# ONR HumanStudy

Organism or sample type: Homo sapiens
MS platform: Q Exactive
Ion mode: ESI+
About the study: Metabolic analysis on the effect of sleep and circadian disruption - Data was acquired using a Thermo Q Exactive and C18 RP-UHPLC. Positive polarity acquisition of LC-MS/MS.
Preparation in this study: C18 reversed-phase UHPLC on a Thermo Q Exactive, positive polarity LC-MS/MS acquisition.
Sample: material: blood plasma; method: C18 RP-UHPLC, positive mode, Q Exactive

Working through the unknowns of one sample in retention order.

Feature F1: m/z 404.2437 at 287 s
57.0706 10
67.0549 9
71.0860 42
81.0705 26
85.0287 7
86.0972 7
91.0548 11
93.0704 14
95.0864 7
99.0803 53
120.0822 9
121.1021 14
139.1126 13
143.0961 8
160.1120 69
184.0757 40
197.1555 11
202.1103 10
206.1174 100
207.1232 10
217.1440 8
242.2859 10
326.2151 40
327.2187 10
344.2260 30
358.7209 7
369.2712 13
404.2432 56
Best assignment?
Ranked ion formulas (unconfirmed): C20H38NO5S+ (89% of fragment height). Small ions: 160.1120 C11H14N+, 139.1126 C9H15O+, 121.1021 C9H13+, 95.0864 C7H11+, 93.0704 C7H9+, 91.0548 C7H7+, 86.0972 C5H12N+, 85.0287 C4H5O2+, 81.0705 C6H9+, 71.0860 C5H11+, 67.0549 C5H7+, 57.0706 C4H9+.

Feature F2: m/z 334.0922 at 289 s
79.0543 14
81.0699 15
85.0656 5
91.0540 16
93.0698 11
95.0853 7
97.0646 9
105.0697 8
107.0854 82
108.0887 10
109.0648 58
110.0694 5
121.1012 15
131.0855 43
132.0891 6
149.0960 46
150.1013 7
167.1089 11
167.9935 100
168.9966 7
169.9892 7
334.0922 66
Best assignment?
Ranked ion formulas (unconfirmed): C11H21NNaO7S+ (90% of fragment height). Small ions: 131.0855 C10H11+, 121.1012 C9H13+, 107.0854 C8H11+, 105.0697 C8H9+, 95.0853 C7H11+, 93.0698 C7H9+, 91.0540 C7H7+, 81.0699 C6H9+, 79.0543 C6H7+.

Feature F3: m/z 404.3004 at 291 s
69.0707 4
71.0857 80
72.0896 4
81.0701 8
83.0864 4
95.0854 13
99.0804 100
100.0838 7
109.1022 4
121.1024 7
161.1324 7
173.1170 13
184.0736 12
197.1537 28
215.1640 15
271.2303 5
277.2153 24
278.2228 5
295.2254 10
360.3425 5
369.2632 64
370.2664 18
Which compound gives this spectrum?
Tentatively Tricaproin (C6:0), CCCCCC(=O)OCC(COC(=O)CCCCC)OC(=O)CCCCC or a related isomer (C21H38O6, [M+NH4]+). (p = 0.52).
Peak assignments: m/z 69.0707 C5H9+; m/z 71.0857 C5H11+; m/z 81.0701 C6H9+; m/z 83.0864 C6H11+; m/z 95.0854 C7H11+; m/z 99.0804 C6H11O+; m/z 109.1022 C8H13+; m/z 161.1324 C12H17+; m/z 173.1170 C9H17O3+; m/z 184.0736 C9H12O4+•; m/z 197.1537 C12H21O2+; m/z 215.1640 C12H23O3+; m/z 277.2153 C18H29O2+; m/z 295.2254 C18H31O3+; m/z 369.2632 C21H37O5+ loss of H2O + NH3

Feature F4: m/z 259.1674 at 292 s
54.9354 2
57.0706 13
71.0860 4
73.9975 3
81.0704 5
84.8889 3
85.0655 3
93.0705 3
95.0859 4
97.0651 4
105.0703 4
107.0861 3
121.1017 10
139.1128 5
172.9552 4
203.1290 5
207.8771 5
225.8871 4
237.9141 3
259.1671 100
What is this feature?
Tentative composition C17H23O2+. Possibly formed in the source. (p = 0.70).
Peak assignments: m/z 57.0706 C4H9+; m/z 71.0860 C5H11+; m/z 81.0704 C6H9+; m/z 85.0655 C5H9O+; m/z 93.0705 C7H9+; m/z 95.0859 C7H11+; m/z 97.0651 C6H9O+; m/z 105.0703 C8H9+; m/z 107.0861 C8H11+; m/z 121.1017 C9H13+; m/z 139.1128 C9H15O+; m/z 259.1671 C17H23O2+ (precursor)

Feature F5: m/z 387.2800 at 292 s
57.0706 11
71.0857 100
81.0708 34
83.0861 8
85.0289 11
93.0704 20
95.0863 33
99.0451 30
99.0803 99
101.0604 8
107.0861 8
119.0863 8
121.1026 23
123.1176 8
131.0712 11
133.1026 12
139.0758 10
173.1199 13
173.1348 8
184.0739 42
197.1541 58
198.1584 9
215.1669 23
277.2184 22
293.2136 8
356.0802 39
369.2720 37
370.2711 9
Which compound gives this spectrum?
Small ions: 123.1176 C9H15+, 119.0863 C9H11+, 107.0861 C8H11+, 101.0604 C5H9O2+, 99.0451 C5H7O2+, 95.0863 C7H11+, 93.0704 C7H9+, 85.0289 C4H5O2+, 83.0861 C6H11+, 81.0708 C6H9+, 71.0857 C5H11+, 57.0706 C4H9+.

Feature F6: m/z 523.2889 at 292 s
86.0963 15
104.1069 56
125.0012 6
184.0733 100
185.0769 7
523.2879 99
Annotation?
Small ions: 104.1069 C5H14NO+, 86.0963 C5H12N+.

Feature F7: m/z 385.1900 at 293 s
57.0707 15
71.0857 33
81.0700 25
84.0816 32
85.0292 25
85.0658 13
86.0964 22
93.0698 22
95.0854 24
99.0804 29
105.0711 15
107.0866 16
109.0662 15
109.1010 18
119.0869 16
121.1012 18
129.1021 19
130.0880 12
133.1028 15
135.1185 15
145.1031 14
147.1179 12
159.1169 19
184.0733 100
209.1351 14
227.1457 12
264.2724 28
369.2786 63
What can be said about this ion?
Small ions: 159.1169 C12H15+, 147.1179 C11H15+, 121.1012 C9H13+, 109.1010 C8H13+, 107.0866 C8H11+, 95.0854 C7H11+, 93.0698 C7H9+, 86.0964 C5H12N+, 85.0658 C5H9O+, 85.0292 C4H5O2+, 84.0816 C5H10N+, 81.0700 C6H9+, 71.0857 C5H11+, 57.0707 C4H9+.

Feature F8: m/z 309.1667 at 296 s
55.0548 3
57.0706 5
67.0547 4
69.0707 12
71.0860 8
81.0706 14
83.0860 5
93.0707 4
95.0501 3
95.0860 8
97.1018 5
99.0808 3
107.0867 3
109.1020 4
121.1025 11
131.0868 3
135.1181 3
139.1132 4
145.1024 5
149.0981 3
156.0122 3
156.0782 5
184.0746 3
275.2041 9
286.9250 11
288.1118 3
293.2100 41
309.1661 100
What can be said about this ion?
Small ions: 109.1020 C8H13+, 107.0867 C8H11+, 97.1018 C7H13+, 95.0860 C7H11+, 95.0501 C6H7O+, 93.0707 C7H9+, 83.0860 C6H11+, 81.0706 C6H9+, 71.0860 C5H11+, 69.0707 C5H9+, 67.0547 C5H7+, 57.0706 C4H9+, 55.0548 C4H7+.

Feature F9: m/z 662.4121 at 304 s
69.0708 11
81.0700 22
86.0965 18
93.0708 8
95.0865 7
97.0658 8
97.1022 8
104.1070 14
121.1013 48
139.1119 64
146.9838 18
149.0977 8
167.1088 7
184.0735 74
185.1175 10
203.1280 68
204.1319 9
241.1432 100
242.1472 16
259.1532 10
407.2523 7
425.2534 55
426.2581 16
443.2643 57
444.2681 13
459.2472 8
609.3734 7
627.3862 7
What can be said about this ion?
Small ions: 121.1013 C9H13+, 104.1070 C5H14NO+, 97.1022 C7H13+, 97.0658 C6H9O+, 95.0865 C7H11+, 93.0708 C7H9+, 86.0965 C5H12N+, 81.0700 C6H9+, 69.0708 C5H9+.

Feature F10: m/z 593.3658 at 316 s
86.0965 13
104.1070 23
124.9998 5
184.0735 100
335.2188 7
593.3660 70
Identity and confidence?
Small ions: 104.1070 C5H14NO+, 86.0965 C5H12N+.

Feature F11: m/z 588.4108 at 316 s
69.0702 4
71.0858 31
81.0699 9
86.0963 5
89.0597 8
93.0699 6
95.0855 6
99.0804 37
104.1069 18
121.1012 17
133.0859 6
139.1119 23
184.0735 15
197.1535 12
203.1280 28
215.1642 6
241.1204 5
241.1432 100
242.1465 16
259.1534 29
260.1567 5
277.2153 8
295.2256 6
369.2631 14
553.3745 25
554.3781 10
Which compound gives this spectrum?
Tentative composition C31H58NO9+.
Peak assignments: m/z 69.0702 C5H9+; m/z 71.0858 C5H11+; m/z 81.0699 C6H9+; m/z 93.0699 C7H9+; m/z 95.0855 C7H11+; m/z 99.0804 C6H11O+; m/z 121.1012 C9H13+; m/z 139.1119 C9H15O+; m/z 184.0735 C9H12O4+•; m/z 197.1535 C12H21O2+; m/z 203.1280 C10H19O4+; m/z 215.1642 C12H23O3+; m/z 241.1432 C13H21O4+; m/z 259.1534 C13H23O5+; m/z 277.2153 C18H29O2+; m/z 295.2256 C18H31O3+; m/z 369.2631 C21H37O5+; m/z 553.3745 C31H53O8+ loss of H2O + NH3

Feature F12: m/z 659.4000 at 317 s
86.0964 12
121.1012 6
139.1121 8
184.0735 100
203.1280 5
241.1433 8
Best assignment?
Small ions: 121.1012 C9H13+, 86.0964 C5H12N+.

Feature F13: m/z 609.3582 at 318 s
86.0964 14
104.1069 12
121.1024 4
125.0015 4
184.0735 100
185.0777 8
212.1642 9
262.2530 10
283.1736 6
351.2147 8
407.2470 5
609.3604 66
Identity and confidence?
Small ions: 104.1069 C5H14NO+, 86.0964 C5H12N+.

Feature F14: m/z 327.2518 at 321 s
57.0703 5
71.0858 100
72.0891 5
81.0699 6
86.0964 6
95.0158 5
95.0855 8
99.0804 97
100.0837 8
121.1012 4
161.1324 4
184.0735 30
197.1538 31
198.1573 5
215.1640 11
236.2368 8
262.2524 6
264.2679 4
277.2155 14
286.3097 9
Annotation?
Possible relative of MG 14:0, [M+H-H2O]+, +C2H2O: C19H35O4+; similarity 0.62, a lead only. Ranked ion formulas (unconfirmed): C19H35O4+ (69% of fragment height). Small ions: 95.0855 C7H11+, 86.0964 C5H12N+, 81.0699 C6H9+, 71.0858 C5H11+.

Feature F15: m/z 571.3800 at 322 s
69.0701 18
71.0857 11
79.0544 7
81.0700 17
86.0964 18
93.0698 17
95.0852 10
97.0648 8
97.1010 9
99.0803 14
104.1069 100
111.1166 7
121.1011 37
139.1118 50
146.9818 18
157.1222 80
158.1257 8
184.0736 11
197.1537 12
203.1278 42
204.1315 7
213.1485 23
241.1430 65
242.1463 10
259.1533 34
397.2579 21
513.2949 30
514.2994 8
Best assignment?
Small ions: 121.1011 C9H13+, 111.1166 C8H15+, 104.1069 C5H14NO+, 97.1010 C7H13+, 95.0852 C7H11+, 93.0698 C7H9+, 86.0964 C5H12N+, 81.0700 C6H9+, 79.0544 C6H7+, 71.0857 C5H11+, 69.0701 C5H9+.

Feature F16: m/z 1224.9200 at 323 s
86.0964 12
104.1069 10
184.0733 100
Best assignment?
Small ions: 104.1069 C5H14NO+, 86.0964 C5H12N+.

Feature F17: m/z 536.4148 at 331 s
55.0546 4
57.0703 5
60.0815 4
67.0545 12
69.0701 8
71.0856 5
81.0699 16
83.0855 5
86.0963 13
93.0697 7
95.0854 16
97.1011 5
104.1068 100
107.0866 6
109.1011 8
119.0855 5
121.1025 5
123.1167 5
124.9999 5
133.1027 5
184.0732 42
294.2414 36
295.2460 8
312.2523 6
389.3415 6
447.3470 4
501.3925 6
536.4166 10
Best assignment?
Small ions: 123.1167 C9H15+, 119.0855 C9H11+, 109.1011 C8H13+, 107.0866 C8H11+, 104.1068 C5H14NO+, 97.1011 C7H13+, 95.0854 C7H11+, 93.0697 C7H9+, 86.0963 C5H12N+, 81.0699 C6H9+, 69.0701 C5H9+, 67.0545 C5H7+, 57.0703 C4H9+.

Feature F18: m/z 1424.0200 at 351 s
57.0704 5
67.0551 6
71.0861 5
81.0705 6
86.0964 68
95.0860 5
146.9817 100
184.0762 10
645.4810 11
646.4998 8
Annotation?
Small ions: 95.0860 C7H11+, 86.0964 C5H12N+, 81.0705 C6H9+, 67.0551 C5H7+.

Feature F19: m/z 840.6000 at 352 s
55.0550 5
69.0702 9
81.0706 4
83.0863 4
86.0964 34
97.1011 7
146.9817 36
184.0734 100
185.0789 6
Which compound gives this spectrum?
Small ions: 97.1011 C7H13+, 86.0964 C5H12N+, 69.0702 C5H9+.
